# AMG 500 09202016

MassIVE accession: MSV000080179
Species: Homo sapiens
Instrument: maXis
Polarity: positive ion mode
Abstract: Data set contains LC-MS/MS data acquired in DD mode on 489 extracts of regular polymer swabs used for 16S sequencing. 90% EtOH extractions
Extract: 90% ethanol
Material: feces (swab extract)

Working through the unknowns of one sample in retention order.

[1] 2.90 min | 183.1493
{81.072, 1570}|{85.064, 1016} = C5H9O+ loss of C5H10N2|{100.078, 831}|{102.091, 800} = C5H12NO+ loss of C5H7N|{105.068, 1016}|{122.068, 831}|{129.066, 892}|{136.123, 1323}|{141.067, 1938}|{156.138, 10000} = C9H18NO+ loss of HCN|{157.138, 984}|{159.969, 3447}|{177.976, 800}|{183.151, 3662} = C10H19N2O+ (precursor)
Which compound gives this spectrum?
C10H19N2O+; most likely C10H18N2O as [M+H]+. No structure assigned. A better scan would help confirm this.

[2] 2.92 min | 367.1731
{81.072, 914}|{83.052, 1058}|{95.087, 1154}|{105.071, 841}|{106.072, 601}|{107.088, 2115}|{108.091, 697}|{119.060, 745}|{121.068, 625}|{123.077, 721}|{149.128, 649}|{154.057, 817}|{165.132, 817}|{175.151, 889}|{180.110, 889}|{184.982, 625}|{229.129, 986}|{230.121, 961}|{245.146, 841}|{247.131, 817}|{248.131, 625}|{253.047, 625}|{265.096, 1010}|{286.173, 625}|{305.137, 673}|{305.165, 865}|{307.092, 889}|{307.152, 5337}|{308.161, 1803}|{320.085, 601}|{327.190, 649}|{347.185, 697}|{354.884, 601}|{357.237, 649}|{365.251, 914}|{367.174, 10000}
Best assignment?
Ion formula probably C17H28NaO7+. A better scan would help confirm this.

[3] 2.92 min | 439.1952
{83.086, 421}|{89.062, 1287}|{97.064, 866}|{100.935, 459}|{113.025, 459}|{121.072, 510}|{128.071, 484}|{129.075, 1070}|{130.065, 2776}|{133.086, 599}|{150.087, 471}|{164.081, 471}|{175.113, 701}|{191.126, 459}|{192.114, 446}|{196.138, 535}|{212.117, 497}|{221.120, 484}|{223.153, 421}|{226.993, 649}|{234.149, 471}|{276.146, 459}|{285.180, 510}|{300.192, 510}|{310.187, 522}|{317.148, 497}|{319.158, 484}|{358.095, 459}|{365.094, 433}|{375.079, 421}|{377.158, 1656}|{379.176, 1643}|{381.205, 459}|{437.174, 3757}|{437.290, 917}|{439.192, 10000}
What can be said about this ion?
Ion formula probably C20H32NaO9+. A better scan would help confirm this.

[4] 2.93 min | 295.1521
{81.072, 117}|{83.081, 117}|{86.096, 76}|{93.073, 76}|{95.087, 375}|{113.059, 82}|{119.089, 95}|{130.064, 139}|{135.117, 252} = C10H15+ loss of C4H9NaO5|{152.108, 73}|{153.128, 826} = C10H17O+ loss of C4H7NaO4|{154.966, 79}|{155.031, 101} = C5H8NaO4+ loss of C9H16O|{165.132, 107}|{173.097, 79}|{175.112, 170} = C12H15O+ loss of C2H9NaO4|{198.083, 132}|{211.050, 151}|{215.144, 120}|{233.115, 123} = C12H18NaO3+ loss of C2H6O2|{234.120, 73}|{234.148, 114}|{235.132, 2198} = C12H20NaO3+ loss of C2H4O2|{235.169, 136}|{236.133, 426}|{237.108, 136}|{237.128, 129}|{248.131, 110}|{261.112, 114}|{263.720, 69}|{272.200, 107}|{277.131, 107}|{277.181, 114}|{293.133, 381}|{293.173, 315}|{295.153, 10000} = C14H24NaO5+ (precursor)
What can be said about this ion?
Ion formula C14H24NaO5+; adduct and structure open. A better scan would help confirm this.
Possible structures for C14H24O5 [M+Na]+ (probability): CC(=O)OC1CC(C(C)(C)O)C(OC(C)=O)CC1C (0.14); CC(=O)OCC(C)(OC(C)=O)C1CCC(CO)CC1 (in silico) (0.04); not listed (0.82)

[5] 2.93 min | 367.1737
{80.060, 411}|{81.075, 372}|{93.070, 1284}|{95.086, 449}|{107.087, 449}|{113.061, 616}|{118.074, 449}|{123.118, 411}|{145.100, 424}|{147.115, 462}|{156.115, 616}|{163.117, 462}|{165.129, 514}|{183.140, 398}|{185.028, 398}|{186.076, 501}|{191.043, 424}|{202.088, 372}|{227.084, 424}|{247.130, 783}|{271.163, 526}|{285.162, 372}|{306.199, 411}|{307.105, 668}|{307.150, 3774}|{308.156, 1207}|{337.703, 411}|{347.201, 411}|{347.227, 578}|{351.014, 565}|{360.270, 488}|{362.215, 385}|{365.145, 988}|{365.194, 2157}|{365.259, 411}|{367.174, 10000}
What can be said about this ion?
Ion formula probably C17H28NaO7+. A better scan would help confirm this.

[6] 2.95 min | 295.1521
{81.068, 153}|{105.069, 136}|{107.087, 193}|{113.093, 204}|{121.067, 204}|{131.070, 147}|{134.104, 187}|{135.113, 244}|{143.088, 176}|{145.095, 136}|{153.126, 891} = C8H18NaO+ loss of C6H6O4|{154.133, 142}|{158.090, 170}|{159.111, 130}|{171.138, 187} = C10H19O2+ loss of C4H5NaO3|{187.133, 233} = C10H19O3+ loss of C4H5NaO2|{193.082, 193}|{209.075, 142}|{213.140, 136}|{214.152, 221}|{216.140, 136}|{232.104, 170}|{233.117, 533}|{235.132, 3953} = C12H20NaO3+ loss of C2H4O2|{237.145, 238}|{239.131, 199}|{239.144, 210}|{243.057, 233}|{263.100, 187}|{279.124, 170}|{287.235, 164}|{293.081, 136}|{293.129, 584}|{293.185, 147}|{293.209, 136}|{295.151, 10000} = C14H24NaO5+ (precursor)
Identity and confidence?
Ion formula C14H24NaO5+; adduct and structure open. A better scan would help confirm this.
Possible structures for C14H24O5 [M+Na]+ (probability): CC(=O)OC1CC(C(C)(C)O)C(OC(C)=O)CC1C (0.14); CC(=O)OCC(C)(OC(C)=O)C1CCC(CO)CC1 (in silico) (0.04); not listed (0.82)

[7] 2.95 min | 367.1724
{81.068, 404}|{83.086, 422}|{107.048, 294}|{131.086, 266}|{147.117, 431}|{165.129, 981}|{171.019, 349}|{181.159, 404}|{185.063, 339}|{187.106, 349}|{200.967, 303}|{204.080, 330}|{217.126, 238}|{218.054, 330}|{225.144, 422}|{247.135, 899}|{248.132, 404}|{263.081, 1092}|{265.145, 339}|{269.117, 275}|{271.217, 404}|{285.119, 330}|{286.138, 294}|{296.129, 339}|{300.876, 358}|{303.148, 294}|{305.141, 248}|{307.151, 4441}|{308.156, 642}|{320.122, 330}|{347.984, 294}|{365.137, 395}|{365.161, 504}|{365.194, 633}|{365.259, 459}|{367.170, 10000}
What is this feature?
Precursor loses C2H4O2 to 307.151. Low-mass fragments fit 147.117 C11H15+, 131.086 C10H11+, 83.086 C6H11+.

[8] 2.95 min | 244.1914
{81.071, 552} = C6H9+ loss of C7H17NO3|{86.065, 870}|{86.100, 679}|{88.074, 701}|{95.084, 637}|{109.097, 807}|{121.103, 701}|{128.109, 1104}|{137.143, 743}|{138.128, 573} = C9H16N+ loss of C4H10O3|{143.084, 573}|{145.103, 531}|{155.072, 998}|{157.175, 382}|{163.149, 616} = C12H19+ loss of CH7NO3|{173.040, 658}|{173.134, 1592} = C13H17+ loss of H9NO3|{180.173, 3079}|{181.160, 1592} = C12H21O+ loss of CH5NO2|{183.177, 786}|{197.102, 340}|{200.038, 446}|{208.168, 1677}|{219.176, 616}|{220.906, 488}|{225.143, 594}|{226.150, 998}|{226.180, 10000} = C13H24NO2+ loss of H2O|{227.186, 446}|{228.170, 658}
What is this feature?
Tentatively N-Undecanoylglycine, CCCCCCCCCCC(=O)NCC(=O)O or a related isomer (C13H25NO3, [M+H]+).
Possible structures for C13H25NO3 [M+H]+ (probability): N-Undecanoylglycine, CCCCCCCCCCC(=O)NCC(=O)O (0.52); not listed (0.48)

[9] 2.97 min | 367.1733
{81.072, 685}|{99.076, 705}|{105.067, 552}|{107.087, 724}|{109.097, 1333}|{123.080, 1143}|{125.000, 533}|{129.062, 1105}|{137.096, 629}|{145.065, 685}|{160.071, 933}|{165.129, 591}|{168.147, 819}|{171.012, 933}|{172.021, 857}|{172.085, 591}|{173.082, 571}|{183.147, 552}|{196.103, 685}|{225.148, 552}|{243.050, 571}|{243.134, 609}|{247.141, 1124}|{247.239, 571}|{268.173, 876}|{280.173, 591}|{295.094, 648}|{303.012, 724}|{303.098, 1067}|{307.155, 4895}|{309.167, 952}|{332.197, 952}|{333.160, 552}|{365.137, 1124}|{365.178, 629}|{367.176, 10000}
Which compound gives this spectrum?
Ion formula probably C17H28NaO7+. A better scan would help confirm this.

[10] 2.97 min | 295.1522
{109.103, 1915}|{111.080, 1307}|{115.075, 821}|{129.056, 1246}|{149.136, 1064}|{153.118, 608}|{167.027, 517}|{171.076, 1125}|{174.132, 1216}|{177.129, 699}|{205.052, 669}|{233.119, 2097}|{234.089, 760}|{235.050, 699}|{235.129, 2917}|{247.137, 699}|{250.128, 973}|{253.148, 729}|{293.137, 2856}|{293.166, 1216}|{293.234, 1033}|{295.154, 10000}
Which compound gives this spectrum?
Ion formula probably C14H24NaO5+. A better scan would help confirm this.

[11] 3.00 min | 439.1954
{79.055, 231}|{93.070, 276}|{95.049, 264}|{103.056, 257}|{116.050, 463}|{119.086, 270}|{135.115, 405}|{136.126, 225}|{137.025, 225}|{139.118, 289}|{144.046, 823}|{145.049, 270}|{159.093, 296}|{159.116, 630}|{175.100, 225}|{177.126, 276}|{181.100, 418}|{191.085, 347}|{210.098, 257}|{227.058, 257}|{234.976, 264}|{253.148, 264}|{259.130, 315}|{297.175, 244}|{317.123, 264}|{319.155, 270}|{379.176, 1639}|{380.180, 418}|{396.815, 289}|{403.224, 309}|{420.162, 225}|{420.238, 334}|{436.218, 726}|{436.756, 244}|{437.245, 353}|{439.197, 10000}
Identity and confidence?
Ion formula probably C20H32NaO9+. A better scan would help confirm this.

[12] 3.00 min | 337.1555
{123.126, 213}|{167.076, 292}|{178.064, 229}|{182.095, 418} = C10H14O3+•|{192.085, 280}|{193.092, 422}|{205.091, 253}|{206.095, 288}|{208.106, 308}|{216.079, 355} = C13H12O3+•|{221.124, 300}|{224.073, 276}|{235.103, 225}|{237.081, 604}|{238.090, 300}|{249.115, 327} = C17H15NO+•|{250.091, 288}|{250.120, 872}|{251.124, 391}|{252.103, 706} = C16H14NO2+ loss of C4H7NO|{253.109, 580} = C16H15NO2+•|{262.109, 253}|{264.135, 320}|{266.116, 690}|{276.101, 245} = C18H14NO2+ loss of C2H7NO|{278.115, 237}|{292.092, 280}|{292.132, 249}|{293.105, 387} = C18H15NO3+•|{294.112, 3137} = C18H16NO3+ loss of C2H5N|{295.114, 367}|{295.147, 245} = C18H19N2O2+ loss of C2H2O|{307.106, 461}|{308.118, 612} = C18H16N2O3+•|{320.135, 272}|{337.156, 10000} = C20H21N2O3+ (precursor)
What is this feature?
C20H21N2O3+; most likely C20H20N2O3 as [M+H]+. No structure assigned. A better scan would help confirm this.

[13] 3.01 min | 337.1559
{121.064, 139} = C8H9O+|{167.079, 197}|{180.080, 246} = C13H10N+ loss of C7H11NO3|{182.095, 443} = C10H14O3+•|{191.074, 157}|{192.079, 209}|{193.095, 161}|{204.083, 246} = C15H10N+ loss of C5H11NO3|{205.090, 143}|{207.106, 242} = C15H13N+•|{208.112, 259} = C15H14N+ loss of C5H7NO3|{209.117, 180} = C12H17O3+ loss of C8H4N2|{217.089, 168}|{222.128, 182} = C16H16N+ loss of C4H5NO3|{224.073, 267} = C14H10NO2+ loss of C6H11NO|{237.080, 166}|{238.087, 178} = C15H12NO2+ loss of C5H9NO|{239.090, 166}|{250.089, 352}|{250.125, 596}|{251.124, 139}|{252.101, 1015} = C16H14NO2+ loss of C4H7NO|{253.108, 356}|{262.125, 207}|{263.122, 151}|{276.098, 188}|{292.099, 174} = C18H14NO3+ loss of C2H7N|{292.136, 172} = C19H18NO2+ loss of CH3NO|{293.110, 265}|{293.165, 215} = C19H21N2O+ loss of CO2|{294.113, 2369} = C18H16NO3+ loss of C2H5N|{295.115, 373}|{307.109, 294} = C18H15N2O3+ loss of C2H6|{308.119, 395}|{320.126, 163}|{337.155, 10000} = C20H21N2O3+ (precursor)
Identity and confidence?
C20H21N2O3+; most likely C20H20N2O3 as [M+H]+. No structure assigned. A better scan would help confirm this.

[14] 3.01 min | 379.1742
{79.054, 314} = C6H7+|{81.070, 550} = C6H9+|{87.043, 373}|{91.054, 726} = C7H7+|{93.071, 687}|{95.049, 343} = C6H7O+|{101.069, 530}|{105.067, 304}|{107.048, 520} = C5H8NaO+|{107.083, 579}|{117.072, 579}|{133.102, 530} = C10H13+|{134.104, 609}|{135.115, 432}|{171.115, 314}|{177.125, 373} = C10H18NaO+|{181.033, 383}|{199.113, 343} = C14H15O+ loss of C4H13NaO6|{212.049, 334}|{229.125, 412}|{234.100, 373}|{237.152, 510}|{259.132, 589}|{276.117, 373}|{278.063, 422}|{297.174, 324}|{307.042, 314}|{319.067, 314}|{319.152, 4170} = C16H24NaO5+ loss of C2H4O2|{320.154, 864}|{322.172, 491}|{359.175, 304}|{372.698, 383}|{377.179, 550}|{377.197, 510}|{379.173, 10000} = C18H28NaO7+ (precursor)
What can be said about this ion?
C18H28NaO7+; most likely C18H28O7 as [M+Na]+. No structure assigned. A better scan would help confirm this.

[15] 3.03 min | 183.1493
{74.949, 873}|{85.065, 1934} = C5H9O+ loss of C5H10N2|{89.943, 613}|{91.872, 259}|{100.076, 802} = C5H10NO+ loss of C5H9N|{109.084, 802}|{117.980, 778}|{128.974, 778}|{133.058, 1038}|{134.995, 684}|{156.139, 10000} = C9H18NO+ loss of HCN|{156.164, 472}|{159.973, 825}|{165.090, 660}|{165.965, 519}|{177.979, 613}|{183.148, 4104} = C10H19N2O+ (precursor)
Which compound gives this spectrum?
C10H19N2O+; most likely C10H18N2O as [M+H]+. No structure assigned.

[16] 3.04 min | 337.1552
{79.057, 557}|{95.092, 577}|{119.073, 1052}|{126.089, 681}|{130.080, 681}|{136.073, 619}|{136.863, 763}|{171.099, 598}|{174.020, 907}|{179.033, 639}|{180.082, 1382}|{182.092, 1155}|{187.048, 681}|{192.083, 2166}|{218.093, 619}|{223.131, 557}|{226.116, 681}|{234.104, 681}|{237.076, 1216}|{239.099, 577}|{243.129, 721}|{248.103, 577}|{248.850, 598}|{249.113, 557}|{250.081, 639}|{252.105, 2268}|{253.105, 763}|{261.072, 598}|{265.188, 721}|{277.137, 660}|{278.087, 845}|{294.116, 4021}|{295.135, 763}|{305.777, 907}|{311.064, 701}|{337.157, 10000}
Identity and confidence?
Ion formula C20H21N2O3+; adduct and structure open. A better scan would help confirm this.
